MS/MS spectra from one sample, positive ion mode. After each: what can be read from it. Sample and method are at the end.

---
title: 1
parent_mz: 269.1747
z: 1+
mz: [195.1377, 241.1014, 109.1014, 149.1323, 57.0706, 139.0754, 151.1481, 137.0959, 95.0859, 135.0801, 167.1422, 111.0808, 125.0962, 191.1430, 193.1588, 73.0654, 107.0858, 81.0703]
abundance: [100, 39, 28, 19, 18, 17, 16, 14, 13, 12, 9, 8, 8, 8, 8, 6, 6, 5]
assignment: ["C12H19O2+ (C3H6O2 lost)", null, "C8H13+ (C7H12O4 lost)", "C11H17+ (C4H8O4 lost)", "C4H9+", "C8H11O2+ (C7H14O2 lost)", "C11H19+ (C4H6O4 lost)", "C9H13O+ (C6H12O3 lost)", "C7H11+ (C8H14O4 lost)", "C9H11O+ (C6H14O3 lost)", null, "C7H11O+ (C8H14O3 lost)", "C8H13O+ (C7H12O3 lost)", "C13H19O+ (C2H6O3 lost)", "C13H21O+ (C2H4O3 lost)", "C4H9O+ (C11H16O3 lost)", "C8H11+ (C7H14O4 lost)", "C6H9+ (C9H16O4 lost)"]
Result: Likely formula C15H24O4 ([M+H]+, ion C15H25O4+). tR 9.4 min.

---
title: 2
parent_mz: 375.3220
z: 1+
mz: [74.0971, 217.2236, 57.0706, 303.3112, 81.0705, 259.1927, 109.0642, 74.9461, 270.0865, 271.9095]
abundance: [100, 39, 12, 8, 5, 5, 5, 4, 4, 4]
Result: Fragments with one fitting formula: 81.0705 C6H9+, 74.0971 C4H12N+. tR 9.2 min.

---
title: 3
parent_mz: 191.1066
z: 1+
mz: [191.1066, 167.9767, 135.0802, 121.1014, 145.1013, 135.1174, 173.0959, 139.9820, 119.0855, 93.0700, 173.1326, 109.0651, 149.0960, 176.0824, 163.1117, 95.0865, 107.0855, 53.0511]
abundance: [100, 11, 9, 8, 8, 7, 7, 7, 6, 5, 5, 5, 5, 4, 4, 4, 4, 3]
assignment: ["C12H15O2+ (precursor)", null, "C9H11O+ (C3H4O lost)", "C9H13+ (C3H2O2 lost)", "C11H13+ (CH2O2 lost)", "C10H15+ (C2O2 lost)", "C12H13O+ (H2O lost)", null, "C9H11+ (C3H4O2 lost)", "C7H9+ (C5H6O2 lost)", null, "C7H9O+ (C5H6O lost)", "C10H13O+ (C2H2O lost)", null, "C11H15O+ (CO lost)", "C7H11+ (C5H4O2 lost)", "C8H11+ (C4H4O2 lost)", null]
Result: Composition C12H15O2+; not identified further. tR 9.6 min.

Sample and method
Source given for the study: environmental samples
MS platform: Q Exactive
Study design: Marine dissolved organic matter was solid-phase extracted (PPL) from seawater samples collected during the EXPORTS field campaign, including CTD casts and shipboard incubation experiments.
Method: LC-MS/MS positive mode, Q Exactive
Setting: CTD cast seawater
Material: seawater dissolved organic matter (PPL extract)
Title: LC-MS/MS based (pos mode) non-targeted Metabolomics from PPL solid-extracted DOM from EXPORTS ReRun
Tags: dom, EXPORTS, Marine Metabolomics
MassIVE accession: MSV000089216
